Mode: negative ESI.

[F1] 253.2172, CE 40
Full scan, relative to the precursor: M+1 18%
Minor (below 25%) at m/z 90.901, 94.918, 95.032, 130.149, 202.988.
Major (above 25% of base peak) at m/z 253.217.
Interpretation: Tentative composition C16H29O2-. A better scan would help confirm this. RT 188 s.

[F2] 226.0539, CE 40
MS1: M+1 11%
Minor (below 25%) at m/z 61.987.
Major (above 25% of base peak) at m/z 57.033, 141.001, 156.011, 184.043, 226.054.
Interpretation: Ion formula C10H12NO3S-; adduct and structure open. Class: Benzene and substituted derivatives. RT 190 s.

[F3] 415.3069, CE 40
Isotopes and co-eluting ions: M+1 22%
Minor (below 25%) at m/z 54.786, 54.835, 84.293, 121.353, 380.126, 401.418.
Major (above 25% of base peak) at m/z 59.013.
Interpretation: Tentative composition C23H43O6-. RT 191 s.

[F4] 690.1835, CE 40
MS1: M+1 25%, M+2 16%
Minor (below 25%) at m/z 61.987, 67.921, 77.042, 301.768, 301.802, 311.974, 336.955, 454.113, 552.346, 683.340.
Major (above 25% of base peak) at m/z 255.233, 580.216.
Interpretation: Formula candidates: C27H38N3O14P2- (score 0.13, explains 58%). RT 191 s.

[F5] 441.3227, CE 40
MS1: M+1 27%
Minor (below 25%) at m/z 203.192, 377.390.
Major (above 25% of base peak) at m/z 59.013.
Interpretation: Tentative composition C25H45O6-. RT 191 s.

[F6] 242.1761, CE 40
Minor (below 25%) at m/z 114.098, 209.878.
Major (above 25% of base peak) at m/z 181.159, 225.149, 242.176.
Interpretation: Peaks explained: 225.149 C13H21O3-, 181.159 C12H21O-. Likely formula C13H25NO3 ([M-H]-, ion C13H24NO3-). RT 191 s.

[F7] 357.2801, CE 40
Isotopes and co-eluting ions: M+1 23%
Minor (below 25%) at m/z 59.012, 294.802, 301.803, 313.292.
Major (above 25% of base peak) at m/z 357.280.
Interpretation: Ion formula C24H37O2-; adduct and structure open. A better scan would help confirm this. RT 192 s.

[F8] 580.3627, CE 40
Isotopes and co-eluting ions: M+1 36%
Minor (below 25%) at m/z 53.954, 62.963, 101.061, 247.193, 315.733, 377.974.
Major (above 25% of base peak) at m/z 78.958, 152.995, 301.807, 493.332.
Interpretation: A weak lead: LPS 22:0, C28H56NO9P, [M-H]-. RT 193 s.

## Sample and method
Species: Homo sapiens
Instrument: Thermo Q Exactive HF hybrid Orbitrap
Preparation in this study: Cells washed in PBS, scraped, extracted in ice-cold methanol with internal lipid standards; HILIC metabolomics and lipidomics on Q Exactive HF, positive and negative mode separately, full MS-ddMS2.
Study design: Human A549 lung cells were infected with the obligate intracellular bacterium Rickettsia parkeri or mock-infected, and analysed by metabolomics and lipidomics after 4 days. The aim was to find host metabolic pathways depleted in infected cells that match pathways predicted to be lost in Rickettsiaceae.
Time: 4 days
Material: A549 cells
Treatment: mock infection (DMEM only)
Strain: A549
Study: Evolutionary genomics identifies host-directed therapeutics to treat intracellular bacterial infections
